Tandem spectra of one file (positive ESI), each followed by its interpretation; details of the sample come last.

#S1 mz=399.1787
57.0704 18 C4H9+
59.0609 16
69.0701 6 C5H9+
71.0859 15 C5H11+
73.0287 6 C3H5O2+
81.0702 9 C6H9+
83.0858 7 C6H11+
85.1014 6 C6H13+
89.0601 6
95.0856 23 C7H11+
99.0806 8 C6H11O+
101.0600 8 C5H9O2+
107.0860 7 C8H11+
109.1011 19 C8H13+
111.0441 9 C6H7O2+
129.0549 7 C6H9O3+
133.0613 7
135.1167 7 C10H15+
147.0650 9 C6H11O4+
147.1170 8 C11H15+
151.0757 9 C9H11O2+
165.0914 7 C10H13O2+
311.2927 8
357.1496 5
362.2674 19
380.3157 9
381.3172 9
399.1779 100 precursor
Call: C21H28NaO6+; most likely C21H28O6 as [M+Na]+. No structure assigned. RT = 301 s

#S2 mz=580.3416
59.0498 11 C3H7O+
67.0547 9 C5H7+
69.0703 17 C5H9+
76.0218 69 C2H6NS+
81.0701 79 C6H9+
84.0810 8 C5H10N+
89.0596 35
93.0700 12 C7H9+
95.0858 52 C7H11+
98.9843 11
105.0701 9 C8H9+
107.0857 23 C8H11+
109.1015 32 C8H13+
119.0860 21 C9H11+
121.1012 25 C9H13+
123.1174 9 C9H15+
130.0501 11 C5H8NO3+
133.0864 23
135.1168 26 C10H15+
144.0116 8 C5H6NO2S+
149.1325 11 C11H17+
151.0754 25 C9H11O2+
162.0223 84 C5H8NO3S+
177.1126 10
179.0488 100
233.0591 27
308.0911 23
413.2673 11
Call: C30H50N3O6S+; most likely C30H49N3O6S as [M+H]+. No structure assigned. Class: Carboxylic acids and derivatives. RT = 306 s.
Structure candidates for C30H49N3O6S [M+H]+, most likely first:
- 47% CC(C)=CCCC(C)=CCCC(C)=CCCC(C)=CCSCC(NC(=O)CCC(N)C(=O)O)C(=O)NCC(=O)O
- 14% CC(C)=CCCC(C)=CCCC(C)=CCCC(C)=CCNC(CCC(=O)NC(CS)C(=O)NCC(=O)O)C(=O)O
- 39% none of these

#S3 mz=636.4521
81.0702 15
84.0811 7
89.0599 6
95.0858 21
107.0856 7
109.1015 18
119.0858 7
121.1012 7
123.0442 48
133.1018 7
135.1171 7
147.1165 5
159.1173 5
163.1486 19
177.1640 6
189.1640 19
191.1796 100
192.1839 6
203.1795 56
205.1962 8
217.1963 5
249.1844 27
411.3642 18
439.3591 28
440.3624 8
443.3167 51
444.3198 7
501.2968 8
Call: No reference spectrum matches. Formula: undetermined. By mass alone: 163.1486 C12H19+, 159.1173 C12H15+, 147.1165 C11H15+, 135.1171 C10H15+, 133.1018 C10H13+, 121.1012 C9H13+, 119.0858 C9H11+, 109.1015 C8H13+, 107.0856 C8H11+, 95.0858 C7H11+, 89.0599 C4H9O2+, 84.0811 C5H10N+, 81.0702 C6H9+. RT = 306 s

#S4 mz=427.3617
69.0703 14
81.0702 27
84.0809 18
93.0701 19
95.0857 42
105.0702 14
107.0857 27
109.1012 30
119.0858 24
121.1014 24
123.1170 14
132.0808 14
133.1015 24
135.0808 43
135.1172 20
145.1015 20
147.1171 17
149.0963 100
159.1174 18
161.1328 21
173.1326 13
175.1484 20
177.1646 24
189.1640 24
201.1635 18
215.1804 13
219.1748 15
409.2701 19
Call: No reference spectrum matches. Formula: undetermined. By mass alone: 173.1326 C13H17+, 161.1328 C12H17+, 159.1174 C12H15+, 147.1171 C11H15+, 145.1015 C11H13+, 135.1172 C10H15+, 135.0808 C9H11O+, 133.1015 C10H13+, 132.0808 C9H10N+, 123.1170 C9H15+, 121.1014 C9H13+, 119.0858 C9H11+, 109.1012 C8H13+, 107.0857 C8H11+, 105.0702 C8H9+, 95.0857 C7H11+, 93.0701 C7H9+, 84.0809 C5H10N+, 81.0702 C6H9+, 69.0703 C5H9+. Commonly read as 84.0809 (lysine or pipecolate immonium), though other structures fit. RT = 302 s

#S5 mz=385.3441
81.0701 7 C6H9+
84.0810 100 C5H10N+
85.0286 7 C4H5O2+
85.0844 5
95.0856 7 C7H11+
109.1014 6 C8H13+
121.1014 7 C9H13+
130.0863 11 C6H12NO2+
147.1144 6
322.3111 8 C21H40NO+
385.3443 17 precursor
Call: C22H45N2O3+; most likely C22H44N2O3 as [M+H]+. No structure assigned. RT = 306 s.
Structure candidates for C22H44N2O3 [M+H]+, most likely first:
- 18% 2-amino-6-(hexadecanoylamino)hexanoic acid, CCCCCCCCCCCCCCCC(=O)NCCCCC(N)C(=O)O
- 12% Lys-C16:0, CCCCCCCCCCCCCCCC(=O)NC(CCCCN)C(=O)O
- 70% none of these

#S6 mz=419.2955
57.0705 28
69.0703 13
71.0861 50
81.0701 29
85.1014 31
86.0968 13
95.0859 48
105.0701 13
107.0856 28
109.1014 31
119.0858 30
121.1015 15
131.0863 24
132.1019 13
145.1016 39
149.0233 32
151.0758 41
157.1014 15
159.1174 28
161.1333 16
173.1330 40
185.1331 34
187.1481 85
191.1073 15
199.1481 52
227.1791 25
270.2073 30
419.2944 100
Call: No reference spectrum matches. Formula: undetermined. By mass alone: 173.1330 C13H17+, 161.1333 C12H17+, 159.1174 C12H15+, 157.1014 C12H13+, 145.1016 C11H13+, 131.0863 C10H11+, 121.1015 C9H13+, 119.0858 C9H11+, 109.1014 C8H13+, 107.0856 C8H11+, 105.0701 C8H9+, 95.0859 C7H11+, 86.0968 C5H12N+, 85.1014 C6H13+, 81.0701 C6H9+, 71.0861 C5H11+, 69.0703 C5H9+, 57.0705 C4H9+. Commonly read as 86.0968 (leucine or isoleucine immonium), though other structures fit. RT = 283 s

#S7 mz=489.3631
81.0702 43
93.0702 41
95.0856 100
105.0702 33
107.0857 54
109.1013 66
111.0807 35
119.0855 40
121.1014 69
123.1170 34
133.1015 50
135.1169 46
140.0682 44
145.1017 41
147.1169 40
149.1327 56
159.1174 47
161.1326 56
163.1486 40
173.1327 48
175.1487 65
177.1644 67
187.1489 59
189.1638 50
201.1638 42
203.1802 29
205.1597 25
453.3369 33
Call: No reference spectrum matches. Formula: undetermined. By mass alone: 173.1327 C13H17+, 163.1486 C12H19+, 161.1326 C12H17+, 159.1174 C12H15+, 149.1327 C11H17+, 147.1169 C11H15+, 145.1017 C11H13+, 135.1169 C10H15+, 133.1015 C10H13+, 123.1170 C9H15+, 121.1014 C9H13+, 119.0855 C9H11+, 109.1013 C8H13+, 107.0857 C8H11+, 105.0702 C8H9+, 95.0856 C7H11+, 93.0702 C7H9+, 81.0702 C6H9+. RT = 278 s

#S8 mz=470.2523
57.0705 12 C4H9+
71.0858 11 C5H11+
81.0702 12 C6H9+
85.1016 7 C6H13+
88.0395 60 C3H6NO2+
95.0857 21 C7H11+
98.9841 7 H4O4P+
106.0501 28 C3H8NO3+
107.0859 10 C8H11+
109.1014 17 C8H13+
119.0857 7 C9H11+
121.1014 10 C9H13+
133.1015 10 C10H13+
135.1168 7 C10H15+
147.1170 7 C11H15+
155.0106 34 C3H8O5P+
159.1172 9 C12H15+
161.1328 8 C12H17+
173.1327 7 C13H17+
175.1484 10 C13H19+
177.1642 7 C13H21+
187.1487 10 C14H19+
189.1640 9 C14H21+
201.1638 21 C15H21+
205.1591 15 C14H21O+
285.2424 100 C17H33O3+
286.2455 17
365.2095 15 C17H34O6P+
Call: Probably LPS 14:0, C20H40NO9P, as [M+H]+. RT = 290 s

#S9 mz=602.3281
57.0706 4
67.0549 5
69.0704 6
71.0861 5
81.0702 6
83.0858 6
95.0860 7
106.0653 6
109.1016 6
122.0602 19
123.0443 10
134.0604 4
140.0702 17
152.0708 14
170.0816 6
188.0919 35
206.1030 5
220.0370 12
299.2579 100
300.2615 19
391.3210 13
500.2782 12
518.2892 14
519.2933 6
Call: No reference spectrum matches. Candidate ion formulas, none certain: C28H48N3O11+ 0.10. By mass alone: 170.0816 C8H12NO3+, 123.0443 C7H7O2+, 109.1016 C8H13+, 106.0653 C7H8N+, 95.0860 C7H11+, 83.0858 C6H11+, 81.0702 C6H9+, 69.0704 C5H9+. RT = 294 s

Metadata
Organism or sample type: Mus musculus
MS platform: QExactive
Sample: material: feces; strain: DBA/2J; time: 2 weeks
Project: Mouse Paroxetine administration
MassIVE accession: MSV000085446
